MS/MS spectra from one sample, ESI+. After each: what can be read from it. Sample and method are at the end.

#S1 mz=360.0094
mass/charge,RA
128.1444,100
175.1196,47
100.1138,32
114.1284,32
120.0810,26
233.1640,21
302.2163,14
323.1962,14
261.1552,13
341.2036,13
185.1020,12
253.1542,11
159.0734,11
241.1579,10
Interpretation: Low-mass fragments fit 128.1444 C8H18N+, 120.0810 C8H10N+, 114.1284 C7H16N+. Often a marker: 120.0810 (phenylalanine immonium); isomers are possible. Eluted at 218 s.

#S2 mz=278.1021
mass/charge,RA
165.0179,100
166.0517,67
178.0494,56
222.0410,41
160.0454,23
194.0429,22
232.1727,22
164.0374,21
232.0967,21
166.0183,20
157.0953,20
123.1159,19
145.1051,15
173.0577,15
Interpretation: Likely formula C14H15NO5 ([M+H]+, ion C14H16NO5+). Eluted at 220 s.

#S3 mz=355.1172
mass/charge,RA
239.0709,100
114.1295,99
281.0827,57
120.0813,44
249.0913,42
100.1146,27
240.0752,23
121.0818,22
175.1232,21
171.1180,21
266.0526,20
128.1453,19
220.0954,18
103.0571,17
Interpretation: Low-mass fragments fit 171.1180 C13H15+, 120.0813 C8H10N+. Often a marker: 120.0813 (phenylalanine immonium); isomers are possible. Eluted at 221 s.

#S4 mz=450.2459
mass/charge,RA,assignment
450.2471,100,C22H37NNaO7+ (precursor)
432.2348,35,C22H35NNaO6+
433.2386,13,
375.2137,6,C20H32NaO5+
225.1613,5,
357.2027,4,C20H30NaO4+
245.1546,4,C16H21O2+
161.0651,3,
374.1962,3,
414.2187,3,
165.0530,3,C7H10NaO3+
410.1221,3,
420.1389,3,
110.0727,3,
Interpretation: Tentative composition C22H37NNaO7+. Eluted at 223 s.

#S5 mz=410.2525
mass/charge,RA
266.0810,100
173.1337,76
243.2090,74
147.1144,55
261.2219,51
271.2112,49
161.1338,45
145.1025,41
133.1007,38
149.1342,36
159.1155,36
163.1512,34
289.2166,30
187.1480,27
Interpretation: Tentative composition C22H36NO6+. This scan alone may not settle the call. Eluted at 224 s.

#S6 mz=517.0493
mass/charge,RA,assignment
178.0612,100,
231.0149,95,
287.0425,86,
205.0626,34,C9H14ClO3+
234.0611,30,
289.0364,22,
177.0662,19,C9H9N2O2+
163.0415,15,
188.0620,14,
141.0293,12,C5H5N2O3+
424.0998,11,
216.0548,11,C5H14NO6S+
232.0177,11,
263.1010,11,
Interpretation: Likely formula C20H21ClN2O8S2 ([M+H]+, ion C20H22ClN2O8S2+). Class: Phenols. Eluted at 224 s.
Ranked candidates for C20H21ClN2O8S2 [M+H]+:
- COc1ccc(C2SSC34CC5(O)C(Cl)C=CC(O)C5ON3C(=O)C2NC4=O)c(O)c1OC: 41%
- COc1cc(C2SSC34CC5(O)C(Cl)C=CC(O)C5ON3C(=O)C2NC4=O)cc(O)c1OC: 7%
- COc1cc(OC)c(O)c(C2SSC34CC5(O)C(Cl)C=CC(O)C5ON3C(=O)C2NC4=O)c1: 6%
- not listed: 46%

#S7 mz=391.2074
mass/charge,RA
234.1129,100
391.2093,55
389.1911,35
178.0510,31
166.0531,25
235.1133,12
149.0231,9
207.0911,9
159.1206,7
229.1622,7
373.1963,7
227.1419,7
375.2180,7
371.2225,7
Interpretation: Tentative composition C20H32NaO6+. This scan alone may not settle the call. Much of the strong signal is not assigned to this ion. Eluted at 228 s.

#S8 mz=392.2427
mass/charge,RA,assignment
234.1120,100,C13H16NO3+
178.0498,96,C9H8NO3+
145.1036,74,
232.0980,60,C13H14NO3+
166.0507,57,C8H8NO3+
157.1044,34,
187.1487,34,C14H19+
172.0970,31,C8H14NO3+
173.1295,30,
175.1121,28,C12H15O+
235.1170,26,
185.1330,26,C14H17+
227.1800,26,C17H23+
131.0878,24,
Interpretation: Tentative composition C22H34NO5+. Eluted at 232 s.

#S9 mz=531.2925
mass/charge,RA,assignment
277.1413,100,C14H22NaO4+
277.1774,74,C15H26NaO3+
278.1457,24,
278.1778,23,
259.1286,17,
529.2999,15,
148.0063,13,
133.1037,11,
315.1557,11,C17H24NaO4+
335.2335,11,C22H32NaO+
295.1841,11,
175.0767,10,
131.0710,10,C6H11O3+
149.0981,10,
Interpretation: The ion is C28H44NaO8+. This scan alone may not settle the call. Eluted at 233 s.

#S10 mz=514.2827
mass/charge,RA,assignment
335.2364,100,C24H31O+
253.1552,38,
208.0656,37,
353.2480,32,C24H33O2+
336.2386,30,
211.1490,26,C16H19+
126.0214,20,C2H8NO3S+
212.1513,19,
460.2501,16,
496.2705,14,
371.2532,13,
267.1782,11,C16H27OS+
209.1323,11,C16H17+
478.2531,10,
Interpretation: Likely formula C26H43NO7S ([M+H]+, ion C26H44NO7S+). Class: Steroids and steroid derivatives. Eluted at 234 s.
Ranked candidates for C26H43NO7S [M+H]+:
- 7-oxo-taurodeoxycholate, CC(CCC(=O)NCCS(=O)(=O)O)C1CCC2C3C(=O)CC4CC(O)CCC4(C)C3CC(O)C12C: 38%
- CC(CCC(=O)NCCS(=O)(=O)O)C1CCC2C3C(=CC(O)C12C)C1(C)CCC(O)CC1CC3O: 4%
- CC(CCC(=O)NCCS(=O)(=O)O)C1CCC23C4C(CC(O)C12C)C1(C)CCC(O)CC1CC43O: 4%
- not listed: 54%

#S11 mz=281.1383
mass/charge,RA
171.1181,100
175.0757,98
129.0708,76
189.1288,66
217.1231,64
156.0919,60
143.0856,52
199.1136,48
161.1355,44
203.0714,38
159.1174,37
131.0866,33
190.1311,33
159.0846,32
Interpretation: The ion is C15H21O5+. This scan alone may not settle the call. Eluted at 238 s.

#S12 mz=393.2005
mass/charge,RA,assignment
234.1126,100,C13H16NO3+
178.0500,55,C9H8NO3+
192.0663,21,C10H10NO3+
235.1171,13,
179.0527,6,
Interpretation: Tentative composition C20H29N2O6+. Eluted at 239 s.

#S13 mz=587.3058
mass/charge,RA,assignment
213.1232,100,C10H17N2O3+
234.1127,87,C13H16NO3+
262.1069,26,C14H16NO4+
114.1286,11,C7H16N+
214.1248,10,
235.1194,8,C11H15N4O2+
116.0727,6,
263.1116,5,
147.0438,5,C9H7O2+
216.1256,5,
178.0481,4,
Interpretation: Tentative composition C30H43N4O8+. This ion alone may not settle the call. Eluted at 241 s.

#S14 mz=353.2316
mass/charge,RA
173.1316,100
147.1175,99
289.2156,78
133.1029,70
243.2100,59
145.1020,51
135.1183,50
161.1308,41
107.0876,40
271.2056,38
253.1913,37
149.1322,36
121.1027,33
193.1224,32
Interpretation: Likely formula C20H32O5 ([M+H]+, ion C20H33O5+). Eluted at 245 s.

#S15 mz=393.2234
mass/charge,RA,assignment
393.2256,100,C20H34NaO6+ (precursor)
375.2136,11,C20H32NaO5+
257.1918,8,C18H25O+
275.2027,7,
391.2064,6,
145.1021,5,C11H13+
159.1170,4,C12H15+
229.1946,4,C17H25+
193.1206,3,C10H18NaO2+
147.1197,3,
376.2149,3,
163.1079,3,
173.1345,3,
178.0532,2,
Interpretation: Tentative composition C20H34NaO6+. Eluted at 245 s.
Ranked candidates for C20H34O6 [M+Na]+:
- 6-keto-PGF1a, CCCCCC(O)C=CC1C(O)CC(O)C1CC(=O)CCCCC(=O)O: 7%
- TXB2, CCCCCC(O)C=CC1OC(O)CC(O)C1CC=CCCCC(=O)O: 6%
- 19-hydroxyprostaglandin H1, CC(O)CCCC(O)C=CC1C2CC(OO2)C1CCCCCCC(=O)O: 4%
- not listed: 83%

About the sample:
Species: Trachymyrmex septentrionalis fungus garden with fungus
Instrument: maXis
Sample metadata: method: C18 reverse phase, ESI positive, maXis Q-TOF; extract: dichloromethane-methanol 2:1; strain: JKS1884; material: fungus garden
Dataset: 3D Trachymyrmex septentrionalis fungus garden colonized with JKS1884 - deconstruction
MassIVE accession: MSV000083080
